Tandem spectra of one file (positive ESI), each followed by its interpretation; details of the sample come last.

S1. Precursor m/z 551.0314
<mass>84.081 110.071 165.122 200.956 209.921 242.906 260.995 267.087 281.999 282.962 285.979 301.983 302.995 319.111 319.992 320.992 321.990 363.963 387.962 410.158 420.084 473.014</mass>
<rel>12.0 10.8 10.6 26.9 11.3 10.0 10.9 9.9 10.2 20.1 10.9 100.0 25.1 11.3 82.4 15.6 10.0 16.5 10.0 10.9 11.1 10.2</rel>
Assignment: Likely inorganic or metal-containing ion. This scan alone may not settle the call. Observed at 4.0 min.

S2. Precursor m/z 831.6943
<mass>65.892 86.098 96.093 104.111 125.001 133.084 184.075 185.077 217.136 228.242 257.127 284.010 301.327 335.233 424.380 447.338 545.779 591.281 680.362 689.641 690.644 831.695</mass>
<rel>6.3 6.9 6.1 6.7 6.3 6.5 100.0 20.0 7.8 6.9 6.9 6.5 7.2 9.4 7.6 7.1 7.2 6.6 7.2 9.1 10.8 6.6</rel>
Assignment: Ion C47H96N2O7P+, likely [M+NH4]+ of C47H92NO7P; structure open. Class: Glycerophospholipids. Observed at 7.5 min.
Peaks: 831.695 C47H96N2O7P+ (precursor); 424.380 C26H50NO3+; 184.075 C12H10NO+

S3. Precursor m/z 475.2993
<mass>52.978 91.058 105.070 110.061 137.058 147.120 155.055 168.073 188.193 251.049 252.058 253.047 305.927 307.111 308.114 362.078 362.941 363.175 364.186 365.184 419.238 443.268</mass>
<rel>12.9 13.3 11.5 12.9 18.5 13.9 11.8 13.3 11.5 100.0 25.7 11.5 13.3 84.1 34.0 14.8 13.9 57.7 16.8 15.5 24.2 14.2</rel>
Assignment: Ion formula probably C28H44O4P+. This scan alone may not settle the call. Observed at 8.1 min.

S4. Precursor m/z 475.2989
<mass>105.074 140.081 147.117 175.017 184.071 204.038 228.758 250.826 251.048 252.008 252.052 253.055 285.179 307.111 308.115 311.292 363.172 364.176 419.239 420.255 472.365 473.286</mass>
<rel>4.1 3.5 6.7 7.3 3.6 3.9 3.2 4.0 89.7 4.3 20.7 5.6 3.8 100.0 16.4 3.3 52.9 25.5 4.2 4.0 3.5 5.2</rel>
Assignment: Tentatively bis(2,4-ditert-butylphenyl) hydrogen phosphate, CC(C)(C)c1ccc(OP(=O)(O)Oc2ccc(C(C)(C)C)cc2C(C)(C)C)c(C(C)(C)C)c1 (C28H43O4P, [M+H]+). Class: Organic phosphoric acids and derivatives. Observed at 8.2 min.
Peaks: 363.172 C20H28O4P+; 307.111 C16H20O4P+; 147.117 C11H15+
Possible structures for C28H43O4P [M+H]+ (probability): bis(2,4-ditert-butylphenyl) hydrogen phosphate, CC(C)(C)c1ccc(OP(=O)(O)Oc2ccc(C(C)(C)C)cc2C(C)(C)C)c(C(C)(C)C)c1, p=67%; none of these, p=33%

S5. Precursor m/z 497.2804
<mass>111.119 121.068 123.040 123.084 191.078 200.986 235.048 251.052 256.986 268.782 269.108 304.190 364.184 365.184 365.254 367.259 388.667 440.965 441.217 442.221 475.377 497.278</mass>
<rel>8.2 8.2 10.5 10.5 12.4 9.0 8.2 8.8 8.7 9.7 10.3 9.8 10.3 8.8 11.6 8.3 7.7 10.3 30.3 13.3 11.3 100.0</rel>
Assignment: Ion formula probably C28H43NaO4P+. Another ion of the same compound would help confirm this. Observed at 8.2 min.

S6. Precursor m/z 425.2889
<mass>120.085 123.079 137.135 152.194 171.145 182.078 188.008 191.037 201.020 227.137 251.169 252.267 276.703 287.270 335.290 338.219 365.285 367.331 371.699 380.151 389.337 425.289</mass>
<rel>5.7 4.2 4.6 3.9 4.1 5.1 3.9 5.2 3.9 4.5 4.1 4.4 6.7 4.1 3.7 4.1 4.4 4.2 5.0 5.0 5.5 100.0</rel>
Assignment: Ion formula probably C22H42NaO6+. This scan alone may not settle the call. Observed at 8.6 min.

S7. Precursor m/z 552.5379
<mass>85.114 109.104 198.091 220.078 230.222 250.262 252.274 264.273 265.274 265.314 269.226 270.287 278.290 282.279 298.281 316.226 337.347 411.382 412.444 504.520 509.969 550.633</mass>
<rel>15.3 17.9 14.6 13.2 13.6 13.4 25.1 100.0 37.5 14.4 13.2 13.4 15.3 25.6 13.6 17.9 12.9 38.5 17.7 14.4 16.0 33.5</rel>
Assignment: Ion formula probably C35H70NO3+. Some main peaks are unassigned, so the spectrum may be mixed. Observed at 9.3 min.

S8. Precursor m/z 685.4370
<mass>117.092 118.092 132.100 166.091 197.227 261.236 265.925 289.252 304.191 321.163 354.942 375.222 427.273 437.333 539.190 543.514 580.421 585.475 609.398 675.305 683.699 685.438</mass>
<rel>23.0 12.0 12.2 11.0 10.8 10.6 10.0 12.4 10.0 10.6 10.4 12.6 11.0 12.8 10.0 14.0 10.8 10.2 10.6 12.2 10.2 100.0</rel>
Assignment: The ion is C42H63NaO4P+. Another ion of the same compound would help confirm this. Observed at 9.5 min.

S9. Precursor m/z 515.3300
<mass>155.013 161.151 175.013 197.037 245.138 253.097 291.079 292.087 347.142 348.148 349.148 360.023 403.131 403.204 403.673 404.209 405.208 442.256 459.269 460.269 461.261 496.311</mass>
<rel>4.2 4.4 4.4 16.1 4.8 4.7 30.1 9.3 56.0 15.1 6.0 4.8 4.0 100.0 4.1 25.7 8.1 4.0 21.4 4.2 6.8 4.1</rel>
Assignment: Ion C31H48O4P+, likely [M+H]+ of C31H47O4P; structure open. Observed at 9.6 min.
Peaks: 459.269 C27H40O4P+; 403.204 C23H32O4P+; 347.142 C19H24O4P+; 291.079 C15H16O4P+; 253.097 C13H18O3P+; 197.037 C9H10O3P+
Possible structures for C31H47O4P [M+H]+ (probability): CC(=O)CP(=O)(Oc1ccc(C(C)(C)C)cc1C(C)(C)C)Oc1ccc(C(C)(C)C)cc1C(C)(C)C (in silico), p=6%; CC(C)(C)c1cc2c(c(C(C)(C)C)c1)OP(=O)(O)Oc1c(cc(C(C)(C)C)cc1C(C)(C)C)CCC2, p=6%; none of these, p=88%

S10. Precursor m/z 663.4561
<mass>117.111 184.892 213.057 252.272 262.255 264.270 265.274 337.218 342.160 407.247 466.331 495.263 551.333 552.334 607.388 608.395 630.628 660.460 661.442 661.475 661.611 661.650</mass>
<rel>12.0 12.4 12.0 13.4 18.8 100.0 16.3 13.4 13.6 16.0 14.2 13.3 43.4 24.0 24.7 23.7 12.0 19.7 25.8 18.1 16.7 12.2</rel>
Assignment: Ion formula probably C42H64O4P+. Some main peaks are unassigned, so the spectrum may be mixed. Observed at 10.0 min.

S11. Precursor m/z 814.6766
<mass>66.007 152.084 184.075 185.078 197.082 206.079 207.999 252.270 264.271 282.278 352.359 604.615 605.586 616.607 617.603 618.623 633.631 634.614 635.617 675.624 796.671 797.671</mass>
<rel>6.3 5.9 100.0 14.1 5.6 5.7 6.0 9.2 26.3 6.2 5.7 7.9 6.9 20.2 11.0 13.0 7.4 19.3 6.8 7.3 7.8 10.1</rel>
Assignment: Precursor loses C6H12O6 to 634.614. No confident formula. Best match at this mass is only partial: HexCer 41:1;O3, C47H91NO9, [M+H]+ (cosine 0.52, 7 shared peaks). Observed at 10.0 min.

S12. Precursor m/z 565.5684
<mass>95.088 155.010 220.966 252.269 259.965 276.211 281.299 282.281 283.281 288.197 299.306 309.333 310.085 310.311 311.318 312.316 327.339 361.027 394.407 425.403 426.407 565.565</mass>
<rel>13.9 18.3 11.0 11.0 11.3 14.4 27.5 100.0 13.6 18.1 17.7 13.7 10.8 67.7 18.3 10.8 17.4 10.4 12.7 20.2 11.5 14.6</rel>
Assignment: [M+H]+ of C36H72N2O2; a weak lead is N-[2-(hexadecanoylamino)ethyl]octadecanamide, CCCCCCCCCCCCCCCCCC(=O)NCCNC(=O)CCCCCCCCCCCCCCC or something close to it. This scan alone may not settle the call. Observed at 10.2 min.
Peaks: 565.565 C36H73N2O2+ (precursor); 394.407 C26H52NO+; 327.339 C20H43N2O+; 310.311 C20H40NO+; 299.306 C18H39N2O+; 282.281 C18H36NO+; 252.269 C17H34N+
Possible structures for C36H72N2O2 [M+H]+ (probability): N-[2-(hexadecanoylamino)ethyl]octadecanamide, CCCCCCCCCCCCCCCCCC(=O)NCCNC(=O)CCCCCCCCCCCCCCC, p=69%; none of these, p=31%

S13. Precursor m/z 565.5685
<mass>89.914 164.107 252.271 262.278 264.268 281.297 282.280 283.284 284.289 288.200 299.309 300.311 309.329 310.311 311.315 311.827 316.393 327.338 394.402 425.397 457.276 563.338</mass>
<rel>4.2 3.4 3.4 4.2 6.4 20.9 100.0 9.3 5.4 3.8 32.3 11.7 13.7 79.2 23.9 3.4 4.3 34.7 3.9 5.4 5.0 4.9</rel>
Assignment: Likely N-[2-(hexadecanoylamino)ethyl]octadecanamide, CCCCCCCCCCCCCCCCCC(=O)NCCNC(=O)CCCCCCCCCCCCCCC or a close isomer (C36H72N2O2, [M+H]+). Observed at 10.3 min.
Peaks: 327.338 C20H43N2O+; 310.311 C20H40NO+; 309.329 C20H41N2+; 282.280 C18H36NO+; 281.297 C18H37N2+; 264.268 C18H34N+
Possible structures for C36H72N2O2 [M+H]+ (probability): N-[2-(hexadecanoylamino)ethyl]octadecanamide, CCCCCCCCCCCCCCCCCC(=O)NCCNC(=O)CCCCCCCCCCCCCCC, p=71%; none of these, p=29%

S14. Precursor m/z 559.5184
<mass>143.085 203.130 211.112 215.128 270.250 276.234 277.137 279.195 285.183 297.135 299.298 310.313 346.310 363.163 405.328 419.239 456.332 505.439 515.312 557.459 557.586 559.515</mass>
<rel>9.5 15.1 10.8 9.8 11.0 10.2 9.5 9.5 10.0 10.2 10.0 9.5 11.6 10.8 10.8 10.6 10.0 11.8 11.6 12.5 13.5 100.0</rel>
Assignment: Ion formula probably C34H68N2NaO2+. Another ion of the same compound would help confirm this. Observed at 10.4 min.

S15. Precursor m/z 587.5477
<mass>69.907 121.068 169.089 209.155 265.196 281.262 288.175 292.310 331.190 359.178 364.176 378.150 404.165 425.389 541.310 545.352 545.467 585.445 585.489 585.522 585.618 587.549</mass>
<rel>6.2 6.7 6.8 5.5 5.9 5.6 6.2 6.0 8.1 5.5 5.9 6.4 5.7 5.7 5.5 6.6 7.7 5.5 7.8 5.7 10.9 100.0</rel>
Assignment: The ion is C36H72N2NaO2+. Another ion of the same compound would help confirm this. Observed at 10.4 min.

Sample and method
Study organism: Homo sapiens
Instrument: maXis
Preparation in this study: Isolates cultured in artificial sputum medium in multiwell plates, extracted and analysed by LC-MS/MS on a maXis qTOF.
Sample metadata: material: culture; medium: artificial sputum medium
Data set: CF Strains ASM Media
MassIVE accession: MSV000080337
